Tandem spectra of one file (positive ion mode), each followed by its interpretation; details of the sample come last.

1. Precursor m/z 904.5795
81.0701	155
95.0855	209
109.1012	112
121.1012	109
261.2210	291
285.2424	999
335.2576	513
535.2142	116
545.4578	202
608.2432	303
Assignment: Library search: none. No formula scored well. Low-mass fragments fit 121.1012 C9H13+, 109.1012 C8H13+, 95.0855 C7H11+, 81.0701 C6H9+. Retention time: 537 s.

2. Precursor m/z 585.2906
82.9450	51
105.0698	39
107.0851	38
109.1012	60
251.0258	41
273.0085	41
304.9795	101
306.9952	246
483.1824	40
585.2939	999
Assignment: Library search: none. No formula scored well. Low-mass fragments fit 109.1012 C8H13+, 107.0851 C8H11+, 105.0698 C8H9+. Retention time: 538 s.

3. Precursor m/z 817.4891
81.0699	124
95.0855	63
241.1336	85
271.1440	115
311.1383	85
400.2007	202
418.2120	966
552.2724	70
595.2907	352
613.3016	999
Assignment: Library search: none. No formula scored well. Low-mass fragments fit 95.0855 C7H11+, 81.0699 C6H9+. Retention time: 584 s.

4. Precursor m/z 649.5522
81.0702	64	C6H9+
115.0866	999	C5H11N2O+
116.0707	115	C5H10NO2+
133.0967	43	C5H13N2O2+
293.7825	37
349.2850	201	C21H37N2O2+
367.2954	144	C21H39N2O3+
378.2972	38
395.3299	50
649.5557	275	C39H73N2O5+ precursor
Assignment: Ion C39H73N2O5+, likely [M+H]+ of C39H72N2O5; structure open. Class: Fatty Acyls. Retention time: 586 s.
Chance of each structure for C39H72N2O5 [M+H]+: CCCCCCC=CCCCCCCCC(=O)OC(C=CCCCCCCCC)CCCCCCC(=O)NC(CCCN)C(=O)O, p=0.30; CCCCCCC=CC(CCCCCCC(=O)NC(CCCN)C(=O)O)OC(=O)CCCCCCCC=CCCCCCCCC, p=0.06; other, p=0.64

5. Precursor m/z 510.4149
97.1012	26
119.0855	56	C9H11+
147.0803	490	C10H11O+
165.0909	999	C10H13O2+
175.0751	51
193.0855	299
211.0962	338
Assignment: Tentative composition C28H57NNaO5+. This ion alone may not settle the call. Retention time: 603 s.

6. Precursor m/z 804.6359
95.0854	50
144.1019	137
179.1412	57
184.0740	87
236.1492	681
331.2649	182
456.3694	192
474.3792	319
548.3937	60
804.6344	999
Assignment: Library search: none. No formula scored well. Low-mass fragments fit 144.1019 C7H14NO2+, 95.0854 C7H11+. Retention time: 622 s.

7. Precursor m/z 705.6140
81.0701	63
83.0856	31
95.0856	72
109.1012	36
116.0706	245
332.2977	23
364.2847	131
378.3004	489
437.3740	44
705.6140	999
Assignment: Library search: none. Candidate ion formulas, none certain: C43H81N2O5+ (score 0.50, explains 96%). Assuming C43H81N2O5+: assigned ions: 437.3740 C26H49N2O3+, 378.3004 C23H40NO3+, 364.2847 C22H38NO3+, 116.0706 C5H10NO2+, 109.1012 C8H13+, 95.0856 C7H11+, 83.0856 C6H11+, 81.0701 C6H9+. Retention time: 623 s.

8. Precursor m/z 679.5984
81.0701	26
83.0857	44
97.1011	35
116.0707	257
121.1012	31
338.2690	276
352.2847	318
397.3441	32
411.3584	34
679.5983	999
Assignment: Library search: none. Candidate ion formulas, none certain: C41H79N2O5+ (score 0.44, explains 100%). Low-mass fragments fit 121.1012 C9H13+, 116.0707 C5H10NO2+, 97.1011 C7H13+, 83.0857 C6H11+, 81.0701 C6H9+. Retention time: 624 s.

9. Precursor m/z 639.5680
84.0811	332	C5H10N+
116.0706	163	C5H10NO2+
129.1021	999	C6H13N2O+
147.1129	85	C6H15N2O2+
355.1447	62
366.3008	77	C22H40NO3+
379.3310	122	C23H43N2O2+
397.3419	89	C23H45N2O3+
415.3512	71	C23H47N2O4+
639.5664	828	C38H75N2O5+ precursor
Assignment: Ion C38H75N2O5+, likely [M+H]+ of C38H74N2O5; structure open. Class: Carboxylic acids and derivatives. Retention time: 625 s.
Chance of each structure for C38H74N2O5 [M+H]+: CCCCCCCCCCCCCCC(=O)OC(CCCCCCCCC)CCCCCCCC(=O)NC(CCCN)C(=O)O, p=0.11; CC(C)CCCCCCCCCCCC(=O)OC(CCCCCCCCCCCC(C)C)CC(=O)NC(CCCCN)C(=O)O (in silico), p=0.04; other, p=0.85

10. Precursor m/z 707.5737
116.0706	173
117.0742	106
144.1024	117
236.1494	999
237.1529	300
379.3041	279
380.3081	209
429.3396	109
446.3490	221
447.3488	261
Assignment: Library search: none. No formula scored well. Low-mass fragments fit 144.1024 C7H14NO2+, 116.0706 C5H10NO2+. Retention time: 625 s.

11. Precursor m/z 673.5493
137.0685	849	C5H10N2NaO+
273.8185	37
337.8635	39
373.2838	73	C21H38N2NaO2+
391.2924	48	C21H40N2NaO3+
422.3630	43	C26H48NO3+
449.2144	60
559.4685	167	C34H64NaO4+
655.2372	44
673.5490	999	C39H74N2NaO5+ precursor
Assignment: Ion C39H74N2NaO5+, likely [M+Na]+ of C39H74N2O5; structure open. Class: Carboxylic acids and derivatives. This ion alone may not settle the call. Retention time: 628 s.

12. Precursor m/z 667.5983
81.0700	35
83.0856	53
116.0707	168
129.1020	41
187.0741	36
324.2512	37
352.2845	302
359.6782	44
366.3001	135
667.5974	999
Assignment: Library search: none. No formula scored well. Low-mass fragments fit 116.0707 C5H10NO2+, 83.0856 C6H11+, 81.0700 C6H9+. Retention time: 638 s.

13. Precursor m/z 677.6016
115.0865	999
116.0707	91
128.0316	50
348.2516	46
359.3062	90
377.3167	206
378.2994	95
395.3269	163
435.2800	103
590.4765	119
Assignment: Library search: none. No formula scored well. Low-mass fragments fit 116.0707 C5H10NO2+, 115.0865 C5H11N2O+. Retention time: 648 s.

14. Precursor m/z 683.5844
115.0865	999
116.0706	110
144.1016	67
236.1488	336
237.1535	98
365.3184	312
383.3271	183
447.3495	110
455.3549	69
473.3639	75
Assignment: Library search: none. No formula scored well. Low-mass fragments fit 116.0706 C5H10NO2+, 115.0865 C5H11N2O+. Retention time: 663 s.

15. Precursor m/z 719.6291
81.0700	59	C6H9+
83.0856	28	C6H11+
95.0855	71	C7H11+
109.1012	43	C8H13+
116.0705	270	C5H10NO2+
263.2369	31	C18H31O+
332.2943	30	C22H38NO+
378.3002	597	C23H40NO3+
437.3733	74	C26H49N2O3+
719.6292	999	C44H83N2O5+ precursor
Assignment: Tentative composition C44H83N2O5+. Retention time: 671 s.

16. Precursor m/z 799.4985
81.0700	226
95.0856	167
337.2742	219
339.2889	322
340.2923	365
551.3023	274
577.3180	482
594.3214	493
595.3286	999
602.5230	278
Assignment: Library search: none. No formula scored well. Low-mass fragments fit 95.0856 C7H11+, 81.0700 C6H9+. Retention time: 673 s.

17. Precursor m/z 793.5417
451.7863	42
487.5696	37
511.2869	170	C25H44NaO9+
537.3026	132	C27H46NaO9+
538.2631	35
617.5117	46	C37H70NaO5+
650.4977	37
774.8740	37
793.5437	999	C43H78NaO11+ precursor
Assignment: Tentative composition C43H78NaO11+. Retention time: 690 s.

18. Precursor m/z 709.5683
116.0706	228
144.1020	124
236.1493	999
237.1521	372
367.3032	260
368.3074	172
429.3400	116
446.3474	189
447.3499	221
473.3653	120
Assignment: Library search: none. No formula scored well. Low-mass fragments fit 144.1020 C7H14NO2+, 116.0706 C5H10NO2+. Retention time: 694 s.

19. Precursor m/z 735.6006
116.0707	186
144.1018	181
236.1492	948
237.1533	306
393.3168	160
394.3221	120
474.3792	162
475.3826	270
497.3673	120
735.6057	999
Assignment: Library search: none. No formula scored well. Low-mass fragments fit 116.0707 C5H10NO2+. Retention time: 706 s.

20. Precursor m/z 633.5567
83.0856	29
97.1012	28
115.0865	999	C5H11N2O+
237.2217	48	C16H29O+
305.2963	36
333.2900	72	C21H37N2O+
351.3002	340	C21H39N2O2+
369.3118	129	C21H41N2O3+
483.5587	26
633.5609	102	C39H73N2O4+ precursor
Assignment: Ion C39H73N2O4+, likely [M+H]+ of C39H72N2O4; structure open. Class: Carboxylic acids and derivatives. Retention time: 733 s.
Chance of each structure for C39H72N2O4 [M+H]+: CCCCCCCCC=CCCCCCCCC(=O)OC(CCCCCCCCCCCCC)CC(=O)NC1CCCNC1=O (in silico), p=0.21; other, p=0.79

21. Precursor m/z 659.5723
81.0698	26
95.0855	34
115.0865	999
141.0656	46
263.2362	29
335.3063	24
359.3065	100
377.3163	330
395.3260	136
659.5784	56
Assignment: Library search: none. Candidate ion formulas, none certain: C41H75N2O4+ (score 0.70, explains 92%). Assuming C41H75N2O4+: assigned ions: 395.3260 C23H43N2O3+, 377.3163 C23H41N2O2+, 359.3065 C23H39N2O+, 141.0656 C6H9N2O2+, 115.0865 C5H11N2O+. Retention time: 734 s.

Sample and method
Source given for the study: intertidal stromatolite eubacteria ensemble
Mass spectrometer: Q Exactive
Preparation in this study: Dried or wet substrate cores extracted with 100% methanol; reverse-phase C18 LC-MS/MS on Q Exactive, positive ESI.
Sample metadata: material: stromatolite substrate core; method: C18 reverse phase, positive ESI, Q Exactive; setting: Lower of pool; time: day 1; core depth: middle; extract: methanol (100%)
Data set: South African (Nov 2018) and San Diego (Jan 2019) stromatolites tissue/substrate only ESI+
